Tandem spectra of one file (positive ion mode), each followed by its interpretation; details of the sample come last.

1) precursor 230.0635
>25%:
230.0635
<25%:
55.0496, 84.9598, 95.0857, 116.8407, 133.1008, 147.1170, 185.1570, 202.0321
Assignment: Composition C13H12NOS+; not identified further. A better scan would help confirm this. Observed at 5.2 min.
Structure candidates for C13H11NOS [M+H]+, most likely first: CCN1C(=O)c2cccc3c(S)ccc1c23 (in silico), p=0.12; other, p=0.88
Peak assignments: m/z 230.0635 C13H12NOS+ (precursor); m/z 202.0321 C11H8NOS+ (C2H4 lost)

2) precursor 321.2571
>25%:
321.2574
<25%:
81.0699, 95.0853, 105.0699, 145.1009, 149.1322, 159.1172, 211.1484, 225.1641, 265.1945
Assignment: Ion formula probably C24H33+. A better scan would help confirm this. Observed at 5.1 min.
Structure candidates for C24H36O2 [M+H-2H2O]+, most likely first: CC12CCC(O)CC1=CC(O)C1C2CCC2(C)C(C3=CCCC3)CCC12, p=0.26; CC#CC(C)(O)C1CCC2C3CC=C4CC(O)CCC4(C)C3CCC21C, p=0.05; CC12CCC(C3=CCCC3)CC1=CC(O)C1C2CCC2(C)C(O)CCC12, p=0.05; C=CCC1(O)CC2C3CC=C4CC(O)CCC4(C)C3CCC2(C)C1=CC, p=0.03; other, p=0.61
Peak assignments: m/z 321.2574 C24H33+ (precursor); m/z 265.1945 C20H25+ (C4H8 lost); m/z 225.1641 C17H21+ (C7H12 lost); m/z 211.1484 C16H19+ (C8H14 lost); m/z 159.1172 C12H15+ (C12H18 lost); m/z 149.1322 C11H17+ (C13H16 lost); m/z 145.1009 C11H13+ (C13H20 lost); m/z 105.0699 C8H9+; m/z 95.0853 C7H11+; m/z 81.0699 C6H9+

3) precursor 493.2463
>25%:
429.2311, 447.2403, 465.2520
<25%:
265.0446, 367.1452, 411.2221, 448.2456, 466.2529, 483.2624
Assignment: Losses from the precursor: CO to 465.2520, CH2O2 to 447.2403, CH2O2 + H2O to 429.2311. Observed at 4.7 min.

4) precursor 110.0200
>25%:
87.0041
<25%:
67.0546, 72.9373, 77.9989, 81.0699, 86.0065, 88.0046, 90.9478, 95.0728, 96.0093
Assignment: Probably not a sample metabolite as such: magnesium adduct ion, MgC2H4N3O+. A better scan would help confirm this. Observed at 5.2 min.

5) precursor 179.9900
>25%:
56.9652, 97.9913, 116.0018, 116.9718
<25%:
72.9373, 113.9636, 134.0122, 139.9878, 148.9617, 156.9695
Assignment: Likely inorganic or metal-containing ion. Observed at 5.0 min.

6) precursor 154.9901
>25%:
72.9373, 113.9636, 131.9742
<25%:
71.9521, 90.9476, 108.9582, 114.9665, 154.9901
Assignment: Likely inorganic or metal-containing ion. Observed at 5.3 min.

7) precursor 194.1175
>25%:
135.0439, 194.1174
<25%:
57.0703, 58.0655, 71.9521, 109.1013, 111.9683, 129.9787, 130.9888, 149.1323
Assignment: C11H16NO2+; most likely C11H16NO2 as [M]+. No structure assigned. Observed at 4.8 min.
Structure candidates for C11H16NO2 [M]+, most likely first: (4-carboxyphenyl)methyl-trimethylazanium, C[N+](C)(C)Cc1ccc(C(=O)O)cc1, p=0.48; (3-carboxyphenyl)methyl-trimethylazanium, C[N+](C)(C)Cc1cccc(C(=O)O)c1, p=0.03; other, p=0.49
Peak assignments: m/z 194.1174 C11H16NO2+ (precursor); m/z 135.0439 C8H7O2+ (C3H9N lost); m/z 109.1013 C8H13+ (C3H3NO2 lost); m/z 58.0655 C3H8N+ (C8H8O2 lost); m/z 57.0703 C4H9+ (C7H7NO2 lost)

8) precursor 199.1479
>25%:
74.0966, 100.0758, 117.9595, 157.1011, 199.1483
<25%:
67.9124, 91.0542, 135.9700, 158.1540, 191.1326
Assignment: Composition C15H19+; not identified further. A better scan would help confirm this. Much of the strong signal is not assigned to this ion. Observed at 5.3 min.

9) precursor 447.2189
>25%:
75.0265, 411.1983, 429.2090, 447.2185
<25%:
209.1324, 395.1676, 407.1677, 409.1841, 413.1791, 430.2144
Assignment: Losses from the precursor: H2O to 429.2090, 2 H2O to 411.1983. Ranked ion formulas (unconfirmed): C25H35O5S+ (78% of fragment height). If C25H35O5S+: assigned ions: 429.2090 C25H33O4S+, 413.1791 C24H29O4S+, 411.1983 C25H31O3S+, 395.1676 C24H27O3S+, 209.1324 C16H17+, 75.0265 C3H7S+. Observed at 5.1 min.

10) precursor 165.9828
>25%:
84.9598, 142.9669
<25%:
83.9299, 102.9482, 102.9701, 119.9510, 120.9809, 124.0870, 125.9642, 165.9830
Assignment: Likely inorganic or metal-containing ion. Observed at 5.1 min.

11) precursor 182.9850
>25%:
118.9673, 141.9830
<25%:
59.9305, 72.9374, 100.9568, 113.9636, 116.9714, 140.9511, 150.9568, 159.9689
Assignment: Likely inorganic or metal-containing ion. Observed at 5.0 min.

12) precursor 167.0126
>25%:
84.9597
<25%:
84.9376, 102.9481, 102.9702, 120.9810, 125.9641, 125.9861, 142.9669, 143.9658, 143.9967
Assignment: Likely inorganic or metal-containing ion. Observed at 5.4 min.

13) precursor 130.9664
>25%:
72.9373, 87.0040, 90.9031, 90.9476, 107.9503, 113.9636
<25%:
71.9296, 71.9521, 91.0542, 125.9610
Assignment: Likely inorganic or metal-containing ion. Observed at 4.7 min.

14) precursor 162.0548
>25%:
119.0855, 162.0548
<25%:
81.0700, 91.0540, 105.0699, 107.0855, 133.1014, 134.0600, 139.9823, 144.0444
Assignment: Ion formula probably C9H8NO2+. Observed at 5.4 min.

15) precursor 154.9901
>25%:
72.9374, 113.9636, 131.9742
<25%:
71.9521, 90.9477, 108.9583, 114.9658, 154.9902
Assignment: Likely inorganic or metal-containing ion. Observed at 4.7 min.

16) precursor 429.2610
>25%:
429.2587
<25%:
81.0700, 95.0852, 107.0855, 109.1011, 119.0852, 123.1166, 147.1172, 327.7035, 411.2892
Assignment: Ion formula probably C24H38NaO5+. A better scan would help confirm this. Observed at 4.7 min.
Peak assignments: m/z 429.2587 C24H38NaO5+ (precursor); m/z 147.1172 C11H15+; m/z 123.1166 C9H15+; m/z 119.0852 C9H11+; m/z 109.1011 C8H13+; m/z 107.0855 C8H11+; m/z 95.0852 C7H11+; m/z 81.0700 C6H9+

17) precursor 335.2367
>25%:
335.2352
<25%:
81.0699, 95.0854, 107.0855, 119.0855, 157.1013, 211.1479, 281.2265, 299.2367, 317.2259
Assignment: Composition C24H31O+; not identified further. Observed at 4.9 min.
Peak assignments: m/z 335.2352 C24H31O+ (precursor); m/z 317.2259 C24H29+ (H2O lost); m/z 281.2265 C21H29+ (C3H2O lost); m/z 211.1479 C16H19+ (C8H12O lost); m/z 157.1013 C12H13+ (C12H18O lost); m/z 119.0855 C9H11+; m/z 107.0855 C8H11+; m/z 95.0854 C7H11+; m/z 81.0699 C6H9+

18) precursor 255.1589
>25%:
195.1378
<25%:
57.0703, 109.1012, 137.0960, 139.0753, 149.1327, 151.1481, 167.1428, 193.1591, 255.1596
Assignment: C14H23O4+; most likely C14H22O4 as [M+H]+. No structure assigned. Observed at 4.8 min.
Peak assignments: m/z 255.1596 C14H23O4+ (precursor); m/z 195.1378 C12H19O2+ (C2H4O2 lost); m/z 193.1591 C13H21O+ (CH2O3 lost); m/z 167.1428 C11H19O+ (C3H4O3 lost); m/z 151.1481 C11H19+ (C3H4O4 lost); m/z 149.1327 C11H17+ (C3H6O4 lost); m/z 139.0753 C8H11O2+ (C6H12O2 lost); m/z 137.0960 C9H13O+ (C5H10O3 lost); m/z 109.1012 C8H13+ (C6H10O4 lost); m/z 57.0703 C4H9+ (C10H14O4 lost)

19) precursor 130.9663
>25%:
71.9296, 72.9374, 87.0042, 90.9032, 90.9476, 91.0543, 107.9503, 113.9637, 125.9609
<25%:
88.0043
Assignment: Likely inorganic or metal-containing ion. Observed at 5.2 min.

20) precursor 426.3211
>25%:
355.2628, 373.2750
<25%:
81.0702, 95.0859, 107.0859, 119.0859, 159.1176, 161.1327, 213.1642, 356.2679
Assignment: Likely Muricholic acid, CC(CCC(=O)O)C1CCC2C3C(O)C(O)C4CC(O)CCC4(C)C3CCC12C (C24H40O5, [M+NH4]+). Likely class: Steroids and steroid derivatives. Observed at 4.9 min.
Structure candidates for C24H40O5 [M+NH4]+, most likely first: Muricholic acid, CC(CCC(=O)O)C1CCC2C3C(O)C(O)C4CC(O)CCC4(C)C3CCC12C, p=0.70; CC(CCC(=O)O)C1CCC2C3C(O)CC4CC(O)CCC4(C)C3C(O)CC12C, p=0.05; other, p=0.25
Peak assignments: m/z 373.2750 C24H37O3+ (2 H2O + NH3 lost); m/z 355.2628 C24H35O2+ (H9NO3 lost); m/z 213.1642 C16H21+; m/z 161.1327 C12H17+; m/z 159.1176 C12H15+; m/z 119.0859 C9H11+; m/z 107.0859 C8H11+; m/z 95.0859 C7H11+; m/z 81.0702 C6H9+

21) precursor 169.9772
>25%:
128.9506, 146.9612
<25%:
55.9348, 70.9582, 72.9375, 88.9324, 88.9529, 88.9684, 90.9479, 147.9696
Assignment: Likely inorganic or metal-containing ion. Observed at 4.8 min.

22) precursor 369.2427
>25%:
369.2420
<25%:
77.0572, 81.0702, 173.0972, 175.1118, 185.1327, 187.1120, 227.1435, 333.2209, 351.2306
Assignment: Ion formula probably C24H33O3+. Observed at 4.8 min.
Structure candidates, most likely first: 12alpha-hydroxy-3-oxochola-4,6-dien-24-oate, CC(CCC(=O)O)C1CCC2C3C=CC4=CC(=O)CCC4(C)C3CC(O)C12C as [M+H-H2O]+, p=0.22; CCOC(=O)C=C1CCC2C3CCc4cc(O)c(CC)cc4C3CCC12C as [M+H]+, p=0.10; 3-Oxochola-1,4,6-trien-24-oic acid, CC(CCC(=O)O)C1CCC2C3C=CC4=CC(=O)C=CC4(C)C3CCC12C as [M+H]+, p=0.08; other, p=0.60
Peak assignments: m/z 369.2420 C24H33O3+ (precursor); m/z 351.2306 C24H31O2+ (H2O lost); m/z 333.2209 C24H29O+ (2 H2O lost); m/z 227.1435 C16H19O+ (C8H14O2 lost); m/z 187.1120 C13H15O+ (C11H18O2 lost); m/z 185.1327 C14H17+ (C10H16O3 lost); m/z 175.1118 C12H15O+ (C12H18O2 lost); m/z 81.0702 C6H9+

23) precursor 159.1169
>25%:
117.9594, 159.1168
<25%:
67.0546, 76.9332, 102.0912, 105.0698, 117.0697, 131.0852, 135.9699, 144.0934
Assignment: Composition C12H15+; not identified further. Observed at 5.2 min.
Peak assignments: m/z 159.1168 C12H15+ (precursor); m/z 144.0934 C11H12+•; m/z 131.0852 C10H11+ (C2H4 lost); m/z 117.0697 C9H9+ (C3H6 lost); m/z 105.0698 C8H9+ (C4H6 lost); m/z 67.0546 C5H7+ (C7H8 lost)

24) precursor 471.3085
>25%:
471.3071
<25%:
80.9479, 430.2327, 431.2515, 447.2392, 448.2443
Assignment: Ion formula probably C27H44NaO5+. A better scan would help confirm this. Observed at 5.3 min.

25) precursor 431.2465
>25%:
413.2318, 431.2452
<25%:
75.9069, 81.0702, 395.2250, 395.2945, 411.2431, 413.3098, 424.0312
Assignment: Losses from the precursor: 2 H2O to 395.2250. Low-mass fragments fit 81.0702 C6H9+. Observed at 5.1 min.

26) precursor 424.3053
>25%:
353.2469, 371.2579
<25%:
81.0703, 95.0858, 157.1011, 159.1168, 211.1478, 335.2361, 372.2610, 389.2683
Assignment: [M+NH4]+ of C24H38O5; best candidate, uncertain: 3-Dehydrocholic acid, CC(CCC(=O)O)C1CCC2C3C(O)CC4CC(=O)CCC4(C)C3CC(O)C12C. Likely class: Steroids and steroid derivatives. Observed at 4.9 min.
Structure candidates for C24H38O5 [M+NH4]+, most likely first: 3-Dehydrocholic acid, CC(CCC(=O)O)C1CCC2C3C(O)CC4CC(=O)CCC4(C)C3CC(O)C12C, p=0.66; other, p=0.34
Peak assignments: m/z 389.2683 C24H37O4+ (H2O + NH3 lost); m/z 371.2579 C24H35O3+ (2 H2O + NH3 lost); m/z 353.2469 C24H33O2+ (H9NO3 lost); m/z 335.2361 C24H31O+ (H11NO4 lost); m/z 211.1478 C16H19+

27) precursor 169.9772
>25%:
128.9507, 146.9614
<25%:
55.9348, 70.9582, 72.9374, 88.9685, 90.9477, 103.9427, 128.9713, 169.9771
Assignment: Likely inorganic or metal-containing ion. Observed at 5.2 min.

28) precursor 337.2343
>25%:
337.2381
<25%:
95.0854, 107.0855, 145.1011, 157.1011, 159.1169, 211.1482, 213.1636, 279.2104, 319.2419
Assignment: Ion formula probably C20H33O4+. Observed at 5.3 min.
Peak assignments: m/z 337.2381 C20H33O4+ (precursor); m/z 159.1169 C12H15+ (C8H18O4 lost); m/z 157.1011 C12H13+ (C8H20O4 lost); m/z 145.1011 C11H13+ (C9H20O4 lost); m/z 107.0855 C8H11+; m/z 95.0854 C7H11+

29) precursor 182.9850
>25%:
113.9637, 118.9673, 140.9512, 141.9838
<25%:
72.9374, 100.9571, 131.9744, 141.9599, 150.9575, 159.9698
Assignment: Likely inorganic or metal-containing ion. Observed at 4.6 min.

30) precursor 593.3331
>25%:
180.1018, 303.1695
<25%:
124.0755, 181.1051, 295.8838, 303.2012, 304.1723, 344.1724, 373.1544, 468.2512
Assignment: [M+H]+ of C33H44N4O6; best candidate, uncertain: Urobilinogen, CCC1=C(C)C(Cc2[nH]c(Cc3[nH]c(CC4NC(=O)C(C)=C4CC)c(C)c3CCC(=O)O)c(CCC(=O)O)c2C)NC1=O. Likely class: Tetrapyrroles and derivatives. Observed at 5.1 min.
Structure candidates for C33H44N4O6 [M+H]+, most likely first: Urobilinogen, CCC1=C(C)C(Cc2[nH]c(Cc3[nH]c(CC4NC(=O)C(C)=C4CC)c(C)c3CCC(=O)O)c(CCC(=O)O)c2C)NC1=O, p=0.63; CCC1=C(C)C(Cc2[nH]c(Cc3[nH]c(CC4NC(=O)C(CC)=C4C)c(C)c3CCC(=O)O)c(CCC(=O)O)c2C)NC1=O, p=0.06; other, p=0.31
Peak assignments: m/z 303.1695 C17H23N2O3+; m/z 180.1018 C10H14NO2+; m/z 124.0755 C7H10NO+

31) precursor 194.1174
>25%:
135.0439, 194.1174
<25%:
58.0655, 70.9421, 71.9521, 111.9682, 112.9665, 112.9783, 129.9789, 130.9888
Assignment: C11H16NO2+; most likely C11H16NO2 as [M]+. No structure assigned. Observed at 5.4 min.
Structure candidates for C11H16NO2 [M]+, most likely first: (4-carboxyphenyl)methyl-trimethylazanium, C[N+](C)(C)Cc1ccc(C(=O)O)cc1, p=0.48; (3-carboxyphenyl)methyl-trimethylazanium, C[N+](C)(C)Cc1cccc(C(=O)O)c1, p=0.03; other, p=0.49
Peak assignments: m/z 194.1174 C11H16NO2+ (precursor); m/z 135.0439 C8H7O2+ (C3H9N lost); m/z 58.0655 C3H8N+ (C8H8O2 lost)

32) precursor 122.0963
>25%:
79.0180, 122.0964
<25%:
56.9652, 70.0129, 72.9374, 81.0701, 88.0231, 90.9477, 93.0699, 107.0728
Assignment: C8H12N+; most likely C8H11N as [M+H]+. No structure assigned. Observed at 5.3 min.

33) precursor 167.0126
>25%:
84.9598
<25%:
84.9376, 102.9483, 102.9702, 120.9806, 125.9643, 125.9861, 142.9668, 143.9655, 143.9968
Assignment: Likely inorganic or metal-containing ion. Observed at 5.0 min.

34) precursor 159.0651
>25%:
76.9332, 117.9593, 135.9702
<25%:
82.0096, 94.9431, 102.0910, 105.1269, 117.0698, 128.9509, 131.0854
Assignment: Likely inorganic or metal-containing ion. Observed at 5.0 min.

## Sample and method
Organism: Rattus norvegicus
Mass spectrometer: Q Exactive
Preparation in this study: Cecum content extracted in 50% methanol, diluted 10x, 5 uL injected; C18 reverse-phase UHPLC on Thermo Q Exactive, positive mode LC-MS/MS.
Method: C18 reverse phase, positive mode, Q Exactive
Material: cecum
Setting: site NY
Extract: 50% MeOH
Study: CMI - SEED - Cecum Metabolomics
Keywords: rat, cecum, SEED, CMI
